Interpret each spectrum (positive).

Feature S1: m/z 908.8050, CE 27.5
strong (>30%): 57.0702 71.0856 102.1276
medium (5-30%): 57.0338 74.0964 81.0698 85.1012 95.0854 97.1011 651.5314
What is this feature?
Composition C59H106NO5+; not identified further. Likely class: Glycerolipids. A better scan would help confirm this. Estimated probability 0.91. Eluted at 24.7 min.
Assigned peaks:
- 651.5314 C43H71O4+
- 97.1011 C7H13+
- 95.0854 C7H11+
- 85.1012 C6H13+
- 81.0698 C6H9+
- 71.0856 C5H11+
- 57.0702 C4H9+
- 57.0338 C3H5O+

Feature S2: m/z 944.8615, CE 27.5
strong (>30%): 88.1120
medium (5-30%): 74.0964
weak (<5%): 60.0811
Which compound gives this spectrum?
Best ion formula, uncertain: C60H114NO6+. Estimated probability 0.76. Eluted at 24.4 min.

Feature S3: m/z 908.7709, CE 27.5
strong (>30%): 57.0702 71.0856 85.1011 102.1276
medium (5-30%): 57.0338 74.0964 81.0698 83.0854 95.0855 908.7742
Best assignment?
Best ion formula, uncertain: C57H104NaO6+. What was isolated is the M+1 isotope of that ion. Estimated probability 0.85. The spectrum may be mixed. Eluted at 24.6 min.

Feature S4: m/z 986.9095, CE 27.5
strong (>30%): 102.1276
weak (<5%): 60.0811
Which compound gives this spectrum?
Best ion formula, uncertain: C63H120NO6+. Estimated probability 0.83. Eluted at 24.6 min.

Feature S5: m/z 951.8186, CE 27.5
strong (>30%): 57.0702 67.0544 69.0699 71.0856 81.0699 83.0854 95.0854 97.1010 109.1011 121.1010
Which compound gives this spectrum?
Composition C61H108NO6+; not identified further. What was isolated is the M+1 isotope of that ion. Estimated probability 0.98. Eluted at 24.5 min.

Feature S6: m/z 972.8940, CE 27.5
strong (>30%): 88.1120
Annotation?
Best ion formula, uncertain: C62H118NO6+. A better scan would help confirm this. Estimated probability 0.69. Eluted at 24.6 min.

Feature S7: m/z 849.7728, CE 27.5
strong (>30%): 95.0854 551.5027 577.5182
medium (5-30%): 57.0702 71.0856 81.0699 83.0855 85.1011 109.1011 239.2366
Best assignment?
Best ion formula, uncertain: C53H102NO6+. Eluted at 24.6 min.

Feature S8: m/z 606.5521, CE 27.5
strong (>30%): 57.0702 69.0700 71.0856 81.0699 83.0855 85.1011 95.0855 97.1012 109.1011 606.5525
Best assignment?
Small ions: 109.1011 C8H13+, 97.1012 C7H13+, 95.0855 C7H11+, 85.1011 C6H13+, 83.0855 C6H11+, 81.0699 C6H9+, 71.0856 C5H11+, 69.0700 C5H9+, 57.0702 C4H9+. No confident formula. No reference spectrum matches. Eluted at 24.5 min.

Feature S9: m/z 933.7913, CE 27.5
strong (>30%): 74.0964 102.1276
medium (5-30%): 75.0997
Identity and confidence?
Small ions: 102.1276 C6H16N+, 74.0964 C4H12N+. No confident formula. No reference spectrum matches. The spectrum may be mixed. Eluted at 24.5 min.

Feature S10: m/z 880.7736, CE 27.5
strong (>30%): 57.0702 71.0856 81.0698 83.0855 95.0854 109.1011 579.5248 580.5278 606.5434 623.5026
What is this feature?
Best ion formula, uncertain: C57H102NO5+. Another ion of the same compound would help confirm this. Estimated probability 0.89. The spectrum may be mixed. Eluted at 24.4 min.
Assigned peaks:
- 623.5026 C41H67O4+
- 606.5434 C38H72NO4+
- 580.5278 C36H70NO4+
- 109.1011 C8H13+
- 95.0854 C7H11+
- 83.0855 C6H11+
- 81.0698 C6H9+
- 71.0856 C5H11+
- 57.0702 C4H9+

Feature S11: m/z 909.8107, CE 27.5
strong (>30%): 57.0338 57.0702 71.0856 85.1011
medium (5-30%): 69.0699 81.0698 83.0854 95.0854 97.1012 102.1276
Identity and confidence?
Small ions: 102.1276 C6H16N+, 97.1012 C7H13+, 95.0854 C7H11+, 85.1011 C6H13+, 83.0854 C6H11+, 81.0698 C6H9+, 71.0856 C5H11+, 69.0699 C5H9+, 57.0702 C4H9+, 57.0338 C3H5O+. No confident formula. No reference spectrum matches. Eluted at 24.5 min.

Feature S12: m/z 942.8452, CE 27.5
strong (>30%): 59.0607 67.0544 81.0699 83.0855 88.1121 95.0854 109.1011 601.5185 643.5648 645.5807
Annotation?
Best ion formula, uncertain: C58H113NNaO6+. Another ion of the same compound would help confirm this. Estimated probability 0.79. Eluted at 24.7 min.
Assigned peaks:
- 643.5648 C40H76NaO4+
- 109.1011 C8H13+
- 95.0854 C7H11+
- 88.1121 C5H14N+
- 83.0855 C6H11+
- 81.0699 C6H9+
- 67.0544 C5H7+

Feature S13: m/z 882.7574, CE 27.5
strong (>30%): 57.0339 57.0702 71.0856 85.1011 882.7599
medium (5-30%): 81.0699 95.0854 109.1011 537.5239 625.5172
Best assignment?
Best ion formula, uncertain: C55H102NaO6+. The spectrum may be mixed. Eluted at 24.6 min.

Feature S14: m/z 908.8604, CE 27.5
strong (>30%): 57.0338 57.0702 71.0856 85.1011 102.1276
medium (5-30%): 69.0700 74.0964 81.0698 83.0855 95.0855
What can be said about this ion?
Small ions: 102.1276 C6H16N+, 95.0855 C7H11+, 85.1011 C6H13+, 83.0855 C6H11+, 81.0698 C6H9+, 74.0964 C4H12N+, 71.0856 C5H11+, 69.0700 C5H9+, 57.0702 C4H9+, 57.0338 C3H5O+. No confident formula. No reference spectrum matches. The spectrum may be mixed. Eluted at 24.6 min.

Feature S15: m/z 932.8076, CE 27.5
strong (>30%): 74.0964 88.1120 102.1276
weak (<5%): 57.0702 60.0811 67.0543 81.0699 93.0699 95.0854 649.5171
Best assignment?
Best ion formula, uncertain: C61H106NO5+. Estimated probability 0.70. The spectrum may be mixed. Eluted at 24.4 min.

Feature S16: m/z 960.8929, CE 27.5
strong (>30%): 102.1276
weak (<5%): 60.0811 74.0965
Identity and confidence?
Best ion formula, uncertain: C61H118NO6+. Likely class: Glycerolipids. Estimated probability 0.88. Eluted at 24.6 min.

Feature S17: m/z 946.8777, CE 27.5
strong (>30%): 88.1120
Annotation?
Best ion formula, uncertain: C60H116NO6+. A better scan would help confirm this. Estimated probability 0.79. Eluted at 24.6 min.

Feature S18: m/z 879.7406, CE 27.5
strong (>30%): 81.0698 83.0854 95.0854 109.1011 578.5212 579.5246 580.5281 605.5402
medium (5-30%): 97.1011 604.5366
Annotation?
Composition C55H100NaO6+; not identified further. Likely class: Glycerolipids. A better scan would help confirm this. Estimated probability 0.90. The spectrum may be mixed. Eluted at 24.4 min.
Assigned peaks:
- 109.1011 C8H13+
- 97.1011 C7H13+
- 95.0854 C7H11+
- 83.0854 C6H11+
- 81.0698 C6H9+

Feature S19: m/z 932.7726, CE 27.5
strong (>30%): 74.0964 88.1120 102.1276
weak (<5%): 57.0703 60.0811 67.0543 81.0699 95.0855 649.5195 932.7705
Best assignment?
Best ion formula, uncertain: C59H104NaO6+. What was isolated is the M+1 isotope of that ion. The spectrum may be mixed. Eluted at 24.4 min.

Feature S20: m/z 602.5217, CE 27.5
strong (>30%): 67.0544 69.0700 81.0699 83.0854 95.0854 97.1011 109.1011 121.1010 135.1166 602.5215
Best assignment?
Small ions: 135.1166 C10H15+, 121.1010 C9H13+, 109.1011 C8H13+, 97.1011 C7H13+, 95.0854 C7H11+, 83.0854 C6H11+, 81.0699 C6H9+, 69.0700 C5H9+, 67.0544 C5H7+. No confident formula. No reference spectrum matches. Eluted at 24.6 min.

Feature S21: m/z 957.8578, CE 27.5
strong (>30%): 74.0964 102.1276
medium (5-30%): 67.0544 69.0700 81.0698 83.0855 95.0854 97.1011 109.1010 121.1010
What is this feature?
Best ion formula, uncertain: C60H113N2O6+. Another ion of the same compound would help confirm this. Estimated probability 0.81. Eluted at 24.6 min.
Assigned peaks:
- 121.1010 C9H13+
- 109.1010 C8H13+
- 102.1276 C6H16N+
- 97.1011 C7H13+
- 95.0854 C7H11+
- 83.0855 C6H11+
- 81.0698 C6H9+
- 74.0964 C4H12N+
- 69.0700 C5H9+
- 67.0544 C5H7+

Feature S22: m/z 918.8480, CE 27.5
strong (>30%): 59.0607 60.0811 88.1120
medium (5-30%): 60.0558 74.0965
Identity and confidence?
Best ion formula, uncertain: C58H112NO6+. A better scan would help confirm this. Estimated probability 0.89. Eluted at 24.5 min.

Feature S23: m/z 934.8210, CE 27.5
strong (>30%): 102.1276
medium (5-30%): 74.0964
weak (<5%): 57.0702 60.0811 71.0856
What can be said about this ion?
Best ion formula, uncertain: C61H108NO5+. Estimated probability 0.58. The spectrum may be mixed. Eluted at 24.6 min.

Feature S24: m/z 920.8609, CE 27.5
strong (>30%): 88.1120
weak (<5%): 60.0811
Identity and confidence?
Best ion formula, uncertain: C58H114NO6+. Likely class: Glycerolipids. Estimated probability 0.81. Eluted at 24.7 min.

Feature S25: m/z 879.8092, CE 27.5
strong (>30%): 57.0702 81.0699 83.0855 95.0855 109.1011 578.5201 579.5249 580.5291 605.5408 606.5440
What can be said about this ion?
Composition C54H107N2O6+; not identified further. Another ion of the same compound would help confirm this. Estimated probability 0.95. Eluted at 24.6 min.
Assigned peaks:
- 606.5440 C38H72NO4+
- 580.5291 C36H70NO4+
- 109.1011 C8H13+
- 95.0855 C7H11+
- 83.0855 C6H11+
- 81.0699 C6H9+
- 57.0702 C4H9+

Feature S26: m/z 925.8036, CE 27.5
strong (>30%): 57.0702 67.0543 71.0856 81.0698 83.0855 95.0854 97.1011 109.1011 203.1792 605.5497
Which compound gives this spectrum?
Best ion formula, uncertain: C59H106NO6+. Eluted at 24.6 min.

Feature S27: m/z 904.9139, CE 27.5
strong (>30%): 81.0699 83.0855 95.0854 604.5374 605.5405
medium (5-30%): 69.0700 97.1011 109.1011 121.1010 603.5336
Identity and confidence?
Small ions: 121.1010 C9H13+, 109.1011 C8H13+, 97.1011 C7H13+, 95.0854 C7H11+, 83.0855 C6H11+, 81.0699 C6H9+, 69.0700 C5H9+. No confident formula. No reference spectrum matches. The spectrum may be mixed. Eluted at 24.5 min.

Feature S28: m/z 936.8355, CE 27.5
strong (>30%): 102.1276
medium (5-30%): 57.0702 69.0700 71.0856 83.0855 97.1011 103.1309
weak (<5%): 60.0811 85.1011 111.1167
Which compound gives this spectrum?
Best ion formula, uncertain: C61H110NO5+. Estimated probability 0.74. The spectrum may be mixed. Eluted at 24.6 min.
Assigned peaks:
- 97.1011 C7H13+
- 85.1011 C6H13+
- 83.0855 C6H11+
- 71.0856 C5H11+
- 69.0700 C5H9+
- 57.0702 C4H9+

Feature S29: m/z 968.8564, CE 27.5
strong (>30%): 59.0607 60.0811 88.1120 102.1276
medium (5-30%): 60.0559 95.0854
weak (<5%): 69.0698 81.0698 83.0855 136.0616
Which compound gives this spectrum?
Small ions: 102.1276 C6H16N+, 95.0854 C7H11+, 88.1120 C5H14N+, 60.0811 C3H10N+, 59.0607 C2H7N2+. No confident formula. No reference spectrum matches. Eluted at 24.5 min.

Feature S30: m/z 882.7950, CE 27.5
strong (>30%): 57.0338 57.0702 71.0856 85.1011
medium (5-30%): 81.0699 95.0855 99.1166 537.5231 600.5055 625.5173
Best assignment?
Small ions: 99.1166 C7H15+, 95.0855 C7H11+, 85.1011 C6H13+, 81.0699 C6H9+, 71.0856 C5H11+, 57.0702 C4H9+, 57.0338 C3H5O+. No confident formula. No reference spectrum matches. The spectrum may be mixed. Eluted at 24.6 min.

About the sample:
MS platform: Thermo Q Exactive Orbitrap
Sample metadata: run type: pooled QC; method: positive mode; chromatography: Reversed phase; Imtakt Cadenza CD-C18 (150 x 2.1mm, 3um); treatment: High Fat Diet; genotype: CHCHD10 S55L Het; material: Heart
Title: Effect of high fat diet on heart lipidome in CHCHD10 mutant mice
